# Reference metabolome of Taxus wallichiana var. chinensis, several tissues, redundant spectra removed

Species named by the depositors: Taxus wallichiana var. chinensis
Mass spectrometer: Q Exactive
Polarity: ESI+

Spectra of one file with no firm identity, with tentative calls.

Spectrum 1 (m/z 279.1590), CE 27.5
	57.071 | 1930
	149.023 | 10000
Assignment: [M+H]+ of C16H22O4; probably Dibutyl phthalate, CCCCOC(=O)c1ccccc1C(=O)OCCCC or a near isomer. (p = 0.71).
Structure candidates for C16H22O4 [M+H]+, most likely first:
- Dibutyl phthalate, CCCCOC(=O)c1ccccc1C(=O)OCCCC: 71%
- Diisobutyl phthalate, CC(C)COC(=O)c1ccccc1C(=O)OCC(C)C: 12%
- something else: 17%
Assigned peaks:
- 57.071 C4H9+
- 149.023 C8H5O3+

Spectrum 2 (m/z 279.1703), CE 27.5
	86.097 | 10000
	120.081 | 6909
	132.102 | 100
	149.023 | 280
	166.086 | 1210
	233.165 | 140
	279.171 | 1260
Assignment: [M+H]+ of C15H22N2O3; a weak lead is H-Leu-Phe-OH, CC(C)CC(N)C(=O)NC(Cc1ccccc1)C(=O)O or something close to it. Likely class: Carboxylic acids and derivatives. (p = 0.53).
Structure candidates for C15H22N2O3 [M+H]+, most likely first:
- H-Leu-Phe-OH, CC(C)CC(N)C(=O)NC(Cc1ccccc1)C(=O)O: 53%
- H-Ile-Phe, CCC(C)C(N)C(=O)NC(Cc1ccccc1)C(=O)O: 6%
- something else: 41%
Assigned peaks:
- 86.097 C5H12N+
- 120.081 C8H10N+
- 166.086 C9H12NO2+
- 279.171 C15H23N2O3+ precursor

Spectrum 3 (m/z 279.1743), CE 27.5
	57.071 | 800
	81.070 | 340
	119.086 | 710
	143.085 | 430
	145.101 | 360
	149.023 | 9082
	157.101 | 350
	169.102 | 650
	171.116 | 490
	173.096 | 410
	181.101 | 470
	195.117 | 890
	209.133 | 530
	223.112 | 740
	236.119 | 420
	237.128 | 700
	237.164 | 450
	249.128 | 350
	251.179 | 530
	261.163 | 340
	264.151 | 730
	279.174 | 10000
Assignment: Reads as calcium adduct ion (CaC14H27N2O+). (p = 0.51)

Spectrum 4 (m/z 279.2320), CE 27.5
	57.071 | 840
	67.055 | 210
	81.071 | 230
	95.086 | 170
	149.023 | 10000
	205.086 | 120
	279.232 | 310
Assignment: Ion formula probably C18H31O2+. The call may need more than this one scan. Much of the strong signal is not assigned to this ion.

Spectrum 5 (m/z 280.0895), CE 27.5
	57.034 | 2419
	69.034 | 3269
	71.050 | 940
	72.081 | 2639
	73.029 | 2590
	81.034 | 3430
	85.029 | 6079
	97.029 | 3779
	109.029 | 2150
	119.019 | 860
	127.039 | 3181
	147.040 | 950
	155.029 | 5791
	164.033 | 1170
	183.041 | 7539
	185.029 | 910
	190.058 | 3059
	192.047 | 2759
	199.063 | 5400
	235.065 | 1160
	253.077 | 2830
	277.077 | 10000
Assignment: By mass alone: 127.039 C6H7O3+, 109.029 C6H5O2+, 97.029 C5H5O2+.

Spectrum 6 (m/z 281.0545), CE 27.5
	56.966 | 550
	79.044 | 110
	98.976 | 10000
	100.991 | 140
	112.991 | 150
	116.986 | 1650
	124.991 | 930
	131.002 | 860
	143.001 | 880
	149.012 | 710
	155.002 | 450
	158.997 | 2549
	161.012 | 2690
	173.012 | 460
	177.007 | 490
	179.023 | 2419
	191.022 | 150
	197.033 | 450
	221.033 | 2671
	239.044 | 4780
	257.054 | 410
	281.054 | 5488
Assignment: Reads as calcium adduct ion (CaC8H17O8+). (p = 0.83)

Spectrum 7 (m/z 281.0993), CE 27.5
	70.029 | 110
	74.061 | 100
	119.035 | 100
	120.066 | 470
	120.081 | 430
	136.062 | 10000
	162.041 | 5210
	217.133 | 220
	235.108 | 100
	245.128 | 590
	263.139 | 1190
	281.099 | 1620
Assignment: Tentatively 3-hydroxy-2-(7H-purin-6-ylcarbamoylamino)butanoic acid, CC(O)C(NC(=O)Nc1ncnc2nc[nH]c12)C(=O)O (C10H12N6O4, [M+H]+). (p = 0.66).
Structure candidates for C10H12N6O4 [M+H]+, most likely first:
- 3-hydroxy-2-(7H-purin-6-ylcarbamoylamino)butanoic acid, CC(O)C(NC(=O)Nc1ncnc2nc[nH]c12)C(=O)O: 66%
- something else: 34%
Assigned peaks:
- 120.066 C4H10NO3+
- 136.062 C5H6N5+
- 162.041 C6H4N5O+
- 281.099 C10H13N6O4+ precursor

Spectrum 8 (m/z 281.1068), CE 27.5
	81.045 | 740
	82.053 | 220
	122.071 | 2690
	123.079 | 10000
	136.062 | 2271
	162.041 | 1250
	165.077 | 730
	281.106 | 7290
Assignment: Ranked ion formulas (unconfirmed): C12H17N4O2S+, score 0.64. The first would be C12H16N4O2S as [M+H]+. Assuming C12H17N4O2S+: main product ions: 165.077 C7H9N4O+, 122.071 C6H8N3+, 81.045 C4H5N2+.

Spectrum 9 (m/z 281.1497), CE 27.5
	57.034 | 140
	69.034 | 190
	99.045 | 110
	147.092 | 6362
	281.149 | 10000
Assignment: Ion formula probably C14H21N2O4+. (p = 0.77).
Assigned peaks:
- 147.092 C9H11N2+
- 281.149 C14H21N2O4+ precursor

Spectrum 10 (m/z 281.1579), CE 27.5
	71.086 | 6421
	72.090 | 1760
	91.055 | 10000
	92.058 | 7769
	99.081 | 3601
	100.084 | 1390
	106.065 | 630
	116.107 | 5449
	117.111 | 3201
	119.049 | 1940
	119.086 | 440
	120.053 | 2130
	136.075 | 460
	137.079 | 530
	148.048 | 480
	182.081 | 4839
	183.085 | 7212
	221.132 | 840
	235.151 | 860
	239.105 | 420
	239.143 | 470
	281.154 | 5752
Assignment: By mass alone: 116.107 C6H14NO+, 99.081 C6H11O+.

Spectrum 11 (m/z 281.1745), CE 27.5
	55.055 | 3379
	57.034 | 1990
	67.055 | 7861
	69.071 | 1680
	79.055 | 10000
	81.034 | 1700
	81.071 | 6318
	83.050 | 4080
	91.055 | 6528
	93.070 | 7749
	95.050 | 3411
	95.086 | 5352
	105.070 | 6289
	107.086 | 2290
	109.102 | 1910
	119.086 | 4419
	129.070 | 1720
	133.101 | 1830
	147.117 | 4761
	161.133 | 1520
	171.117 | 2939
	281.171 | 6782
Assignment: By mass alone: 161.133 C12H17+, 147.117 C11H15+, 133.101 C10H13+, 119.086 C9H11+, 109.102 C8H13+, 107.086 C8H11+, 105.070 C8H9+, 95.050 C6H7O+, 93.070 C7H9+, 91.055 C7H7+, 81.034 C5H5O+.

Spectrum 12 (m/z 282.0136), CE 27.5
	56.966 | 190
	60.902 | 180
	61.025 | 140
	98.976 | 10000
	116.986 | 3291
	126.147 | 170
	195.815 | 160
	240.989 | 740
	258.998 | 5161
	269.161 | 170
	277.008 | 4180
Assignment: Reads as calcium adduct ion (CaC6H12NO9+). (p = 0.74)

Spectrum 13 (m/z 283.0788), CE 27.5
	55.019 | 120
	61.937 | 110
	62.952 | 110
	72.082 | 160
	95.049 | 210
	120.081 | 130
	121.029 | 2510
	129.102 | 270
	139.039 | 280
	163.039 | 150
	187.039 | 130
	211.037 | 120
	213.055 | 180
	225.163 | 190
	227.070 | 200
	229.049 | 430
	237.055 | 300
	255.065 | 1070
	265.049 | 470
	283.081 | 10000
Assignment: By mass alone: 139.039 C7H7O3+, 129.102 C6H13N2O+, 120.081 C8H10N+, 95.049 C6H7O+.

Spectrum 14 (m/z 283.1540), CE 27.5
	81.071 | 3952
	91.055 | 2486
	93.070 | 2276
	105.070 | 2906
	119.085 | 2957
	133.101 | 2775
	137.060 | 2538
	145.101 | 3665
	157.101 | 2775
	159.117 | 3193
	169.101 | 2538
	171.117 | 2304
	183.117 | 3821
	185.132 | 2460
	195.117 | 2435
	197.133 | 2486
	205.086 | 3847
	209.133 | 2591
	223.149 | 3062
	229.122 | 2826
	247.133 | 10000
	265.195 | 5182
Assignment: Likely formula C15H22O5 ([M+H]+, ion C15H23O5+). (p = 0.85).
Structure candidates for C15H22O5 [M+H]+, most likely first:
- artemisinin, CC1CCC2C(C)C(=O)OC3OC4(C)CCC1C32OO4: 44%
- 3,4-dimethyl-5-carboxypropyl-2-furanpentanoic acid, Cc1c(CCCCC(=O)O)oc(CCCC(=O)O)c1C: 5%
- something else: 51%
Assigned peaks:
- 81.071 C6H9+
- 91.055 C7H7+
- 93.070 C7H9+
- 105.070 C8H9+
- 119.085 C9H11+
- 133.101 C10H13+
- 137.060 C8H9O2+
- 145.101 C11H13+
- 157.101 C12H13+
- 159.117 C12H15+
- 169.101 C13H13+
- 171.117 C13H15+
- 183.117 C14H15+
- 185.132 C14H17+ (loss of CH6O5)
- 205.086 C12H13O3+ (loss of C3H10O2)
- 229.122 C15H17O2+ (loss of 3 H2O)
- 247.133 C15H19O3+ (loss of 2 H2O)

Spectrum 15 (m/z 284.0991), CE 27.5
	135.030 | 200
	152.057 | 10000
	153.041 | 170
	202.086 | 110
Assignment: [M+H]+ of C10H13N5O5; a weak lead is Guanosine, Nc1nc2c(ncn2C2OC(CO)C(O)C2O)c(=O)[nH]1 or something close to it. (p = 0.52).
Structure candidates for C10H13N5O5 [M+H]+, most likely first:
- Guanosine, Nc1nc2c(ncn2C2OC(CO)C(O)C2O)c(=O)[nH]1: 9%
- Nc1[nH]c(=O)nc2c1ncn2C1(O)C(O)COC1CO: 4%
- something else: 87%
Assigned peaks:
- 152.057 C5H6N5O+

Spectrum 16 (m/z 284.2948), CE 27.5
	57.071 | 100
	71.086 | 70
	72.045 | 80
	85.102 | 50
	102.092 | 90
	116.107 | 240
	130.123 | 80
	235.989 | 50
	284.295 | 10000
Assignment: [M+H]+ of C18H37NO; a weak lead is N,N-dimethylhexadecanamide, CCCCCCCCCCCCCCCC(=O)N(C)C or something close to it. (p = 0.60).
Structure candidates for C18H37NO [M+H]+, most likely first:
- N,N-dimethylhexadecanamide, CCCCCCCCCCCCCCCC(=O)N(C)C: 60%
- something else: 40%
Assigned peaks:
- 57.071 C4H9+
- 71.086 C5H11+
- 72.045 C3H6NO+
- 85.102 C6H13+
- 102.092 C5H12NO+
- 116.107 C6H14NO+
- 130.123 C7H16NO+
- 284.295 C18H38NO+ precursor

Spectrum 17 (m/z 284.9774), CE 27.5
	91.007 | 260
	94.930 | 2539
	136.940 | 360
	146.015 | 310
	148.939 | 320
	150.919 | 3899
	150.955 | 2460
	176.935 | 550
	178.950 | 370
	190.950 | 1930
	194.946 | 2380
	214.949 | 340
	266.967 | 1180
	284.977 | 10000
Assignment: Likely inorganic or metal-containing ion. (p = 0.80)

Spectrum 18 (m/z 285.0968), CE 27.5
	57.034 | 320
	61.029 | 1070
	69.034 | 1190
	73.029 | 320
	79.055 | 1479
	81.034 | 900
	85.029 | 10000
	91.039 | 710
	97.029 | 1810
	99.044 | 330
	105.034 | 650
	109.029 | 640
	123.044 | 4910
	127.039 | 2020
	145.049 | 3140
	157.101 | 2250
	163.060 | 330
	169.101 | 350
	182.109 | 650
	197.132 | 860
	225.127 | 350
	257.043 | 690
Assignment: [M+H]+ of C13H16O7; a weak lead is Benzoyl-beta-D-glucoside, O=C(OC1OC(CO)C(O)C(O)C1O)c1ccccc1 or something close to it. (p = 0.63).
Structure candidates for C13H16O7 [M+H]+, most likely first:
- Benzoyl-beta-D-glucoside, O=C(OC1OC(CO)C(O)C(O)C1O)c1ccccc1: 63%
- something else: 37%
Assigned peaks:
- 61.029 C2H5O2+
- 69.034 C4H5O+
- 79.055 C6H7+
- 81.034 C5H5O+
- 85.029 C4H5O2+
- 91.039 C3H7O3+
- 97.029 C5H5O2+
- 105.034 C7H5O+
- 109.029 C6H5O2+
- 123.044 C7H7O2+
- 127.039 C6H7O3+
- 145.049 C6H9O4+

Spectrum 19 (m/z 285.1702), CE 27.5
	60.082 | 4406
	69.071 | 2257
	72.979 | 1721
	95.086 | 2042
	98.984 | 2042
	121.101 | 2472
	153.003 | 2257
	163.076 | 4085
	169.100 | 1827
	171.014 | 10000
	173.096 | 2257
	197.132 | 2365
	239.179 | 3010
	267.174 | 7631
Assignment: By mass alone: 121.101 C9H13+, 95.086 C7H11+.

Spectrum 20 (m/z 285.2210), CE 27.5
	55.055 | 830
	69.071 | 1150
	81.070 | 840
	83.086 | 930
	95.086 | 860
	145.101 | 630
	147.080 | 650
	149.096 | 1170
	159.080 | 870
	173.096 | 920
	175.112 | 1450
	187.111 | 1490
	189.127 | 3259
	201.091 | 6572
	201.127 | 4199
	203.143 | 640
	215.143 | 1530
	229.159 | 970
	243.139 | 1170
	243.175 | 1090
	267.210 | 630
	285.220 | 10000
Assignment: The ion is C20H29O+. (p = 1.00).
Assigned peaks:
- 55.055 C4H7+
- 69.071 C5H9+
- 81.070 C6H9+
- 83.086 C6H11+
- 95.086 C7H11+
- 145.101 C11H13+
- 147.080 C10H11O+
- 149.096 C10H13O+
- 159.080 C11H11O+
- 173.096 C12H13O+
- 175.112 C12H15O+
- 187.111 C13H15O+ (loss of C7H14)
- 189.127 C13H17O+ (loss of C7H12)
- 201.127 C14H17O+ (loss of C6H12)
- 203.143 C14H19O+ (loss of C6H10)
- 215.143 C15H19O+ (loss of C5H10)
- 229.159 C16H21O+ (loss of C4H8)
- 243.175 C17H23O+ (loss of C3H6)
- 285.220 C20H29O+ precursor

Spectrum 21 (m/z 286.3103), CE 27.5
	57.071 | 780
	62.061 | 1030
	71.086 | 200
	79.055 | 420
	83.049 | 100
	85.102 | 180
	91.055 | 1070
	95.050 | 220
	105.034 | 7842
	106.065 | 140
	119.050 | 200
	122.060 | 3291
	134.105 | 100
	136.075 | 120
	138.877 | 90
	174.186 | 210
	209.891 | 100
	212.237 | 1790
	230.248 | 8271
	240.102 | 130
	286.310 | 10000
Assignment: Likely formula C18H39NO ([M+H]+, ion C18H40NO+).

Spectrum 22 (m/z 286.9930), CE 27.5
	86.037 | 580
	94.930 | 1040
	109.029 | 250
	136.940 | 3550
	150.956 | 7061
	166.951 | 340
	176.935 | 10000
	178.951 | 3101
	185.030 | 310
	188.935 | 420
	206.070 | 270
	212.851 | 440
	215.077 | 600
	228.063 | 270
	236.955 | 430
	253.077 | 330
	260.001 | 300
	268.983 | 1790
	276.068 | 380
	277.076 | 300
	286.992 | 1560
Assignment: Likely inorganic or metal-containing ion. (p = 0.80)
